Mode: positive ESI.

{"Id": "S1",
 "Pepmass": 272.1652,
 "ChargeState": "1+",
 "data": {"99.044": [17, "C5H7O2+"], "107.086": [21, "C8H11+"], "109.101": [9, "C8H13+"], "120.081": [10, "C8H10N+"], "135.104": [9, "C9H13N+•"], "169.086": 10, "169.101": [11, "C13H13+"], "226.160": [11, "C16H20N+ (loss of CH2O2)"], "237.149": 17, "272.165": [100, "C17H22NO2+ precursor"]}}
Interpretation: C17H22NO2+; most likely C17H21NO2 as [M+H]+. No structure assigned. tR 3.1 min.

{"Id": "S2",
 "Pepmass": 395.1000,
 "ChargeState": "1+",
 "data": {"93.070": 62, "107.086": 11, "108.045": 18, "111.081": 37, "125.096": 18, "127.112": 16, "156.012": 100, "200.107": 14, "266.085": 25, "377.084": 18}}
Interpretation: By mass alone: 107.086 C8H11+, 93.070 C7H9+. tR 4.4 min.

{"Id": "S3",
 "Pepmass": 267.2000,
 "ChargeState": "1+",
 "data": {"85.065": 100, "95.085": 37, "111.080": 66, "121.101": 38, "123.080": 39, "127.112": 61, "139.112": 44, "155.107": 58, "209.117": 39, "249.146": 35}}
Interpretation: Not annotated. tR 3.6 min.

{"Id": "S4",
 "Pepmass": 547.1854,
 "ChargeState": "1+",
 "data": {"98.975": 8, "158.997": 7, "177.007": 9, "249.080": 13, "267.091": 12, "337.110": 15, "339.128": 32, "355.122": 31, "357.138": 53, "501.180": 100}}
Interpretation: Mass differences fit CH2O2 to 501.180. tR 3.4 min.

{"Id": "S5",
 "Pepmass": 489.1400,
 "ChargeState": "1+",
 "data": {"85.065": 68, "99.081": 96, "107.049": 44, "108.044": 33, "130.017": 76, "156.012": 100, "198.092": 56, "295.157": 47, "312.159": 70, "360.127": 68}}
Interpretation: No confident match or formula. tR 4.5 min.

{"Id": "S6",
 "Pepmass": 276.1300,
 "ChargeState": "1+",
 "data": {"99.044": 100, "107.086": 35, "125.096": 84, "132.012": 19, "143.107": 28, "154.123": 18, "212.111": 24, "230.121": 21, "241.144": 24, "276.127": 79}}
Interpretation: No confident match or formula. tR 2.3 min.

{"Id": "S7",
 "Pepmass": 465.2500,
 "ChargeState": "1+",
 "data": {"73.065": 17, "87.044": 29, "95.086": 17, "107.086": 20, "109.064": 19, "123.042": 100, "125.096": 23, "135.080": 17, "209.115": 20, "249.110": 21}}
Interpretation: By mass alone: 107.086 C8H11+, 95.086 C7H11+, 87.044 C4H7O2+, 73.065 C4H9O+. tR 4.1 min.

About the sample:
Organism or sample type: Homo sapiens
Acquired on: Q Exactive
Study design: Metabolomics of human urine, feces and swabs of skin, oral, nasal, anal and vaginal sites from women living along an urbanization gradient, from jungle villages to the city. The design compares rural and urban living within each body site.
Clinical group: healthy
Method: C18 positive ESI, Q Exactive
Extract: ethanol-water (9:1)
Material: vagina
Study: Amerindians UrbanizationGradient
MassIVE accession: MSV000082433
